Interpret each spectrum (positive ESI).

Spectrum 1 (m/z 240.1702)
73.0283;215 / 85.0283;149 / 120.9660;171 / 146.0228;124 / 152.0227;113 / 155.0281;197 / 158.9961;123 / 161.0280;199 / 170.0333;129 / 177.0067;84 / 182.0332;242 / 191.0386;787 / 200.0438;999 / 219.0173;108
Low-mass fragments fit 85.0283 C4H5O2+, 73.0283 C3H5O2+. No formula scored well. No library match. Observed at 0.3 min.

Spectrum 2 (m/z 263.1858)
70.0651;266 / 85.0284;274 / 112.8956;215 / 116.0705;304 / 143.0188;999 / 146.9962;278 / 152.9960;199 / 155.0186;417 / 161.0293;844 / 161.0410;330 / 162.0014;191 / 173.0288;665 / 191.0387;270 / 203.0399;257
Low-mass fragments fit 70.0651 C4H8N+. No formula scored well. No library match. Observed at 0.3 min.

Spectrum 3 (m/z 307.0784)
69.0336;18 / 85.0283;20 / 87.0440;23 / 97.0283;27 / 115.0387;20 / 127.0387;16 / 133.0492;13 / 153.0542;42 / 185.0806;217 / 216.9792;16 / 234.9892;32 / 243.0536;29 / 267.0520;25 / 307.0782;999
Low-mass fragments fit 153.0542 C8H9O3+, 133.0492 C5H9O4+, 127.0387 C6H7O3+, 115.0387 C5H7O3+, 97.0283 C5H5O2+, 87.0440 C4H7O2+, 85.0283 C4H5O2+, 69.0336 C4H5O+. Candidate ion formulas, none certain: C13H16NaO7+ (score 0.22, explains 65%). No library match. Observed at 2.4 min.

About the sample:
Source given for the study: built environment
MS platform: Q Exactive
Study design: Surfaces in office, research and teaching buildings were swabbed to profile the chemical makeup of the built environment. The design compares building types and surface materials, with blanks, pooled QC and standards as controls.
Sample: surface location: couch_Rarmrest; setting: teaching building; extract: 50% ethanol; material: wood surface swab; method: C18 positive ESI Q Exactive Plus
Project: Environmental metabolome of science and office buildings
